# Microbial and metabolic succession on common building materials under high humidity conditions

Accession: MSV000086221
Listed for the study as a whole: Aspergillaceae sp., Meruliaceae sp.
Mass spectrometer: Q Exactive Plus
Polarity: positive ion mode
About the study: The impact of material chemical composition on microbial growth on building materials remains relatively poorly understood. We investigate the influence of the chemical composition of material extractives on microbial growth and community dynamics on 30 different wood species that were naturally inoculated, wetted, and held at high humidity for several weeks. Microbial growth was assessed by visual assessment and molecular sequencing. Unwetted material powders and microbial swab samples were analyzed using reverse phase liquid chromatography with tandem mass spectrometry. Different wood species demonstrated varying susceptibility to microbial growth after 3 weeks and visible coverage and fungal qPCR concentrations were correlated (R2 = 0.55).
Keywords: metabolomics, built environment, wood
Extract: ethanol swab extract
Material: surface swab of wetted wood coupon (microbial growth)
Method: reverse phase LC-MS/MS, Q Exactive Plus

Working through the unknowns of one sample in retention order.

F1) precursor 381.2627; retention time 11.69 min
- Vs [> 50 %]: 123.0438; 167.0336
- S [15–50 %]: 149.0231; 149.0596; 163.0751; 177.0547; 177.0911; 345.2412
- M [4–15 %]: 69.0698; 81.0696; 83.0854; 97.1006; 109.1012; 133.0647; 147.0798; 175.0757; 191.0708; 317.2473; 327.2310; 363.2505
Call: [M+H]+ of C22H36O5; a weak lead is Phanerosporic acid, CC(O)CCCCCCCCCCCCCc1cc(O)cc(O)c1C(=O)O or something close to it. (p = 0.52).
Structure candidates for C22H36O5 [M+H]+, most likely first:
  Phanerosporic acid, CC(O)CCCCCCCCCCCCCc1cc(O)cc(O)c1C(=O)O 32%
  not listed 68%
Annotated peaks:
  69.0698 = C5H9+
  81.0696 = C6H9+
  83.0854 = C6H11+
  97.1006 = C7H13+
  109.1012 = C8H13+
  123.0438 = C7H7O2+
  133.0647 = C9H9O+
  147.0798 = C10H11O+
  149.0231 = C8H5O3+
  149.0596 = C9H9O2+
  163.0751 = C10H11O2+
  167.0336 = C8H7O4+
  175.0757 = C11H11O2+
  177.0547 = C10H9O3+
  177.0911 = C11H13O2+
  191.0708 = C11H11O3+
  317.2473 = C21H33O2+ loss of CH2O2 + H2O
  327.2310 = C22H31O2+ loss of 3 H2O
  345.2412 = C22H33O3+ loss of 2 H2O

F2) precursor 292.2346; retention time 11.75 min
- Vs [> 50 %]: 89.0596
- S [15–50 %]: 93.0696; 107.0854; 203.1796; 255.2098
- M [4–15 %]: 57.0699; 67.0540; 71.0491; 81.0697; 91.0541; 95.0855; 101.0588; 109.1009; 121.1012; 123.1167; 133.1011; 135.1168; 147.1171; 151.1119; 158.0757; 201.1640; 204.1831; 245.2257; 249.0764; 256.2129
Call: By mass alone: 123.1167 C9H15+, 109.1009 C8H13+, 95.0855 C7H11+, 91.0541 C7H7+, 89.0596 C4H9O2+, 81.0697 C6H9+, 71.0491 C4H7O+. Often a marker: 89.0596 (polyethylene glycol unit); isomers are possible.

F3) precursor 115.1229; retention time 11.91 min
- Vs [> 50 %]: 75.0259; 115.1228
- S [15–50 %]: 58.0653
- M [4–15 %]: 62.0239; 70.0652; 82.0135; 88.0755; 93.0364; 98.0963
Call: The ion is C6H15N2+.

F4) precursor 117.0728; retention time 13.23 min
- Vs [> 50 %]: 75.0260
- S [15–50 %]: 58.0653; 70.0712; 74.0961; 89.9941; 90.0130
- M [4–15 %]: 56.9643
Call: Precursor loses C3H6 to 75.0260.

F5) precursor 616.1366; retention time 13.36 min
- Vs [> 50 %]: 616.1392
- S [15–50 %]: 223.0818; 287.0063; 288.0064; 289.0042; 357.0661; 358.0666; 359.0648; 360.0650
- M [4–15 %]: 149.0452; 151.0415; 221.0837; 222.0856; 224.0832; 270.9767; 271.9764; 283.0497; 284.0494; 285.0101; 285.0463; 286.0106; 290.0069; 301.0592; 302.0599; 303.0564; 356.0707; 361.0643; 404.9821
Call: No confident match or formula.

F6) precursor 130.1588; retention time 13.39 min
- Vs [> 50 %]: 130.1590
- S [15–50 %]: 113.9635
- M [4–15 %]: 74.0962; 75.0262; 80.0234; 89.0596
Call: The ion is C8H20N+.

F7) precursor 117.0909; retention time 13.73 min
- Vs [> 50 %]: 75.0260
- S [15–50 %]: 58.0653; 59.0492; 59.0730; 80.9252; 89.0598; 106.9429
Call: Likely formula C6H12O2 ([M+H]+, ion C6H13O2+).

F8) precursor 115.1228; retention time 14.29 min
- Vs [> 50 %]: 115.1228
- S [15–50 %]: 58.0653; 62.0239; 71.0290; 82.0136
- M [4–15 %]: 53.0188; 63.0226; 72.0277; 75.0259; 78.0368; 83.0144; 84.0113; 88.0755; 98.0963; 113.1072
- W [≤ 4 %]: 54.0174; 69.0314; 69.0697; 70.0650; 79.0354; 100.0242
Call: The ion is C6H15N2+.

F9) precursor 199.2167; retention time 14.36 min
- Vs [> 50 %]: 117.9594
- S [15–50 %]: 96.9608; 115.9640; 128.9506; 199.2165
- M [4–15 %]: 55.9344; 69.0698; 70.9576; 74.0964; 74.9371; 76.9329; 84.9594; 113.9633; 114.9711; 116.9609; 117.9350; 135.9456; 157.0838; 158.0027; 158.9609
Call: Ion formula probably C12H27N2+. This spectrum alone may not be enough to confirm it. Some main peaks are unassigned, so the spectrum may be mixed.

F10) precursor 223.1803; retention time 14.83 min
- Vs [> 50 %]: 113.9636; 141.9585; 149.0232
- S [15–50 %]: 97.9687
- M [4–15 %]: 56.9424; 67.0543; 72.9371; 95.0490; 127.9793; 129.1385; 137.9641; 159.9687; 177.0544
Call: Ion formula probably C13H23N2O+. This spectrum alone may not be enough to confirm it. Some main peaks are unassigned, so the spectrum may be mixed.

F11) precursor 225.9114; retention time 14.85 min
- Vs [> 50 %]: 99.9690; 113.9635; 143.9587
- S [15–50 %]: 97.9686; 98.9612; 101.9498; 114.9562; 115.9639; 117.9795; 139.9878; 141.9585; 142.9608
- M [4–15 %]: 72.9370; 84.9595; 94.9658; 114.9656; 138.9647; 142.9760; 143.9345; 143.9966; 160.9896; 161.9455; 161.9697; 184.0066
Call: Reads as inorganic or metal-containing ion. (p = 0.80)

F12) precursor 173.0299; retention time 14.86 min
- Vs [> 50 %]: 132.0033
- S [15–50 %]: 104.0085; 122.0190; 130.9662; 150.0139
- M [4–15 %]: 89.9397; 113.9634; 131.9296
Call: Candidate ion formulas, none certain: C4H5N4O4+ (42% of fragment height).

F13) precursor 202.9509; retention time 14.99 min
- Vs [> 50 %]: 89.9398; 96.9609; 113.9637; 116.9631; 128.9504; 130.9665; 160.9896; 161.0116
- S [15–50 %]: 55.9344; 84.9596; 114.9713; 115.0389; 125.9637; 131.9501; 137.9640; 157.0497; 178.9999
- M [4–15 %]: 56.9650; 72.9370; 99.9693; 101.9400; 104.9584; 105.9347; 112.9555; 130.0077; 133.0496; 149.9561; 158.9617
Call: Reads as inorganic or metal-containing ion. (p = 0.65)
